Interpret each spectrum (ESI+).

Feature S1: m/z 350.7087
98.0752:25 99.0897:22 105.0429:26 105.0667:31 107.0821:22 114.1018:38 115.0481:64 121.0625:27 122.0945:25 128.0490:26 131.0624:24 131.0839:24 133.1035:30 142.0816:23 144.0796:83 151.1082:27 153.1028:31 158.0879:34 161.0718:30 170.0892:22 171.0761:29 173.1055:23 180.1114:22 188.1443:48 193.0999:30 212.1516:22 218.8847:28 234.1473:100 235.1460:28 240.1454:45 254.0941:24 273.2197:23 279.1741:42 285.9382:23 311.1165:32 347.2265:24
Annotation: Low-mass fragments fit 144.0796 C10H10N+, 131.0839 C10H11+, 128.0490 C9H6N+, 122.0945 C8H12N+, 115.0481 C4H7N2O2+, 105.0429 C6H5N2+, 99.0897 C5H11N2+. It comes off at 441 s.

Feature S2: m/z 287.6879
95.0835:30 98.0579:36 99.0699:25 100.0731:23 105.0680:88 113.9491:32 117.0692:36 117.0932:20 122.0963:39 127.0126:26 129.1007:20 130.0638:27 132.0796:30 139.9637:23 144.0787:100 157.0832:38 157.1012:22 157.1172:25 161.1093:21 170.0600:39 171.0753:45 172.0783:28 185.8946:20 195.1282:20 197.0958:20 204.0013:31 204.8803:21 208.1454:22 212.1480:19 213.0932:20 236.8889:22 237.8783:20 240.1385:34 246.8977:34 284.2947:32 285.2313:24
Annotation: Not annotated. It comes off at 441 s.

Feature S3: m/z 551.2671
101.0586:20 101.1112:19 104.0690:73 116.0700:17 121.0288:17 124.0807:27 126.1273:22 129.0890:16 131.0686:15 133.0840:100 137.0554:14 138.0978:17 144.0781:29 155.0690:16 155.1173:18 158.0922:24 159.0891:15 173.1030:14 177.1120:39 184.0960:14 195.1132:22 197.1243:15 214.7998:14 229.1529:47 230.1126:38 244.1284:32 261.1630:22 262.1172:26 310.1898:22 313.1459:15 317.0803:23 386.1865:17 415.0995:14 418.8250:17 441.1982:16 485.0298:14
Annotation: Low-mass fragments fit 155.1173 C8H15N2O+, 126.1273 C8H16N+, 116.0700 C5H10NO2+, 104.0690 C4H10NO2+. It comes off at 442 s.

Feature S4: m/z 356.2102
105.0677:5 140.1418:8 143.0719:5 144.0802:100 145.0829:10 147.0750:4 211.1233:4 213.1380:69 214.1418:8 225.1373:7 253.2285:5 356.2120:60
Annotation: Low-mass fragments fit 144.0802 C10H10N+, 140.1418 C9H18N+. It comes off at 447 s.

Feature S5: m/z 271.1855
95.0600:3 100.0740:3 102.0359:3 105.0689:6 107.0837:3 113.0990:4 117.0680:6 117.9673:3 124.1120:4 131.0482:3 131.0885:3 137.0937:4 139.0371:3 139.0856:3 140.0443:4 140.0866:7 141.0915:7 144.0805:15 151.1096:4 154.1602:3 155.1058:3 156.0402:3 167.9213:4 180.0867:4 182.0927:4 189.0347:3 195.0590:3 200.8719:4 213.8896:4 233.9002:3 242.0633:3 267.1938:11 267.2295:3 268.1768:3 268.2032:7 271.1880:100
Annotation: Unknown. It comes off at 448 s.

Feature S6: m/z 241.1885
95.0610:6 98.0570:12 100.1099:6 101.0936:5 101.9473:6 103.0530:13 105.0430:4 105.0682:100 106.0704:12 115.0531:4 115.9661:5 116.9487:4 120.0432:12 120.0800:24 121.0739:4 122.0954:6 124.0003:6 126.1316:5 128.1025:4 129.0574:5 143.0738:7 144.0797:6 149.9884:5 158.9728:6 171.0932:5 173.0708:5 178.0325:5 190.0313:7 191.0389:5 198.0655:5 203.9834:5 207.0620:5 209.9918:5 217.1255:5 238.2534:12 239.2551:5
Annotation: Formula candidates: C13H25N2O2+ (score 0.18, explains 38%). Low-mass fragments fit 122.0954 C8H12N+. It comes off at 465 s.

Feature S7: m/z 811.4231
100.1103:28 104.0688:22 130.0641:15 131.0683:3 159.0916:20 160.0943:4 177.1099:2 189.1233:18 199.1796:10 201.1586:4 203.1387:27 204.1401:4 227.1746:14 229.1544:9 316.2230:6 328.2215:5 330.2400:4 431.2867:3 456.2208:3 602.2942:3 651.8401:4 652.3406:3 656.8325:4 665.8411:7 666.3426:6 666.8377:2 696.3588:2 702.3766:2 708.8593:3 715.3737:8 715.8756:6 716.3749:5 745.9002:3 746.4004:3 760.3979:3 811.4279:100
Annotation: Low-mass fragments fit 130.0641 C9H8N+, 104.0688 C4H10NO2+, 100.1103 C6H14N+. It comes off at 474 s.

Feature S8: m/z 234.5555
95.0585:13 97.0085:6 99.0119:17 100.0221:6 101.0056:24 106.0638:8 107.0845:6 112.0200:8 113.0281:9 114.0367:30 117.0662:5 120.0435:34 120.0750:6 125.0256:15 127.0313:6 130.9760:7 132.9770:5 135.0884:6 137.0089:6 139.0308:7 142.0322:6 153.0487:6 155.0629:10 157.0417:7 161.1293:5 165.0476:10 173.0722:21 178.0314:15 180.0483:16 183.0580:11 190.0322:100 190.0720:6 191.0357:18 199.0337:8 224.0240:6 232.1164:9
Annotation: Unknown. It comes off at 476 s.

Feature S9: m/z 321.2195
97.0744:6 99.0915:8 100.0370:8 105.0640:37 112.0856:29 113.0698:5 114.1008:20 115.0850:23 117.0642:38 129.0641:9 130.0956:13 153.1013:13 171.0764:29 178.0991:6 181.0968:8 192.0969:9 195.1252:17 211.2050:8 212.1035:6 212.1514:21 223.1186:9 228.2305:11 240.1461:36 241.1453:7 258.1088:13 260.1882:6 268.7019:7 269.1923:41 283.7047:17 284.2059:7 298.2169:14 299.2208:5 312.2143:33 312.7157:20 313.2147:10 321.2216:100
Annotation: Low-mass fragments fit 117.0642 C4H9N2O2+, 115.0850 C5H11N2O+, 114.1008 C5H12N3+, 113.0698 C5H9N2O+, 112.0856 C5H10N3+, 105.0640 C3H9N2O2+, 99.0915 C5H11N2+, 97.0744 C5H9N2+. It comes off at 480 s.

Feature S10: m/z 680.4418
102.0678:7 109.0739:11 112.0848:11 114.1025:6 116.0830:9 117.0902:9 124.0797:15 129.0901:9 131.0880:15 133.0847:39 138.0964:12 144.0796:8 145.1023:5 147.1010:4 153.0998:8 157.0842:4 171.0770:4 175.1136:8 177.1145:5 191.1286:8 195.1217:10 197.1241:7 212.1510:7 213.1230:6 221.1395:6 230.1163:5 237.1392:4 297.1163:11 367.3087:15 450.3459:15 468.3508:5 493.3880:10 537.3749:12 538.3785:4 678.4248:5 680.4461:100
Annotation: Low-mass fragments fit 147.1010 C7H15O3+, 144.0796 C10H10N+, 129.0901 C7H13O2+, 117.0902 C6H13O2+. It comes off at 491 s.

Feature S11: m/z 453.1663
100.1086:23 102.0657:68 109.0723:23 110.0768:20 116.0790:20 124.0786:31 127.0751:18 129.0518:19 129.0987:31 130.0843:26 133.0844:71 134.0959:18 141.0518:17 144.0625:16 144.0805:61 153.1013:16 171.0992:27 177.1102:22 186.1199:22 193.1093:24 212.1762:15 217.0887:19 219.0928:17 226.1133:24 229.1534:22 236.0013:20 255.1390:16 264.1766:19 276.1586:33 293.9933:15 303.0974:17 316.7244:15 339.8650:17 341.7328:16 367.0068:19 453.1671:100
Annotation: Low-mass fragments fit 153.1013 C8H13N2O+, 134.0959 C9H12N+, 127.0751 C7H11O2+. It comes off at 507 s.

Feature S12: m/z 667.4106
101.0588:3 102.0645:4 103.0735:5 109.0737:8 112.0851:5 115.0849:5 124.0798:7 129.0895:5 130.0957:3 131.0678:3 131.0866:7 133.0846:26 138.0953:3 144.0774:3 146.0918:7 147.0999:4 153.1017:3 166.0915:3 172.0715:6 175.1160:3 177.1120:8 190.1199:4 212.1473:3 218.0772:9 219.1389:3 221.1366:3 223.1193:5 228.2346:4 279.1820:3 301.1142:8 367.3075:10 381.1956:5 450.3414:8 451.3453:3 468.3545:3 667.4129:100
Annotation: Low-mass fragments fit 153.1017 C8H13N2O+, 130.0957 C5H12N3O+, 115.0849 C5H11N2O+, 112.0851 C5H10N3+, 102.0645 C3H8N3O+. It comes off at 513 s.

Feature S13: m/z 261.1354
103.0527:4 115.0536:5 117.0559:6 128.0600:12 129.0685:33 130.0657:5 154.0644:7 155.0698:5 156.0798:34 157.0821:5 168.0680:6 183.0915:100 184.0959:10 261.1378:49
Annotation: Ion formula C18H17N2+; adduct and structure open. This scan alone may not settle the call. It comes off at 539 s.

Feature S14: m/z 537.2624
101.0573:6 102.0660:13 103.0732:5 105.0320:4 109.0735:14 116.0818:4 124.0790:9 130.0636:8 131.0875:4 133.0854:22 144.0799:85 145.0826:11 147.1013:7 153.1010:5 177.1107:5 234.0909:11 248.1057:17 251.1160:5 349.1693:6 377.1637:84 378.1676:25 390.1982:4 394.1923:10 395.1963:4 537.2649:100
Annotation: Low-mass fragments fit 144.0799 C10H10N+, 133.0854 C6H13O3+, 130.0636 C9H8N+. It comes off at 541 s.

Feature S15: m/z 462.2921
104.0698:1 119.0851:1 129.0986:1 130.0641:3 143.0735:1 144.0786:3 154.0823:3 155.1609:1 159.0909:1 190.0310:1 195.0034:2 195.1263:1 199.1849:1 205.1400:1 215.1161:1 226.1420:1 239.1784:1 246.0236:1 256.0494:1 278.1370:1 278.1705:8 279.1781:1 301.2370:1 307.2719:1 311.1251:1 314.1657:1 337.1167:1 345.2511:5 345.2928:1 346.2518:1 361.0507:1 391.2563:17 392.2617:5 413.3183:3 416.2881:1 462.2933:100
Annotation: Low-mass fragments fit 130.0641 C9H8N+, 119.0851 C9H11+, 104.0698 C4H10NO2+. It comes off at 547 s.

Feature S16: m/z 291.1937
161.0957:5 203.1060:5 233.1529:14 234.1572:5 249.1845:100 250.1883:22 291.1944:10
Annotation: Best ion formula, uncertain: C18H27O3+. This spectrum alone may not be enough to confirm it. It comes off at 575 s.

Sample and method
Sample origin: Xenorhabdus
Instrument: impact
Preparation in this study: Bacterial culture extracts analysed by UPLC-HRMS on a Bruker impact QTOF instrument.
Title: Xenorhabdus Photorhabdus GoetheUni
Tags: Xenorhabdus, Photorhabus
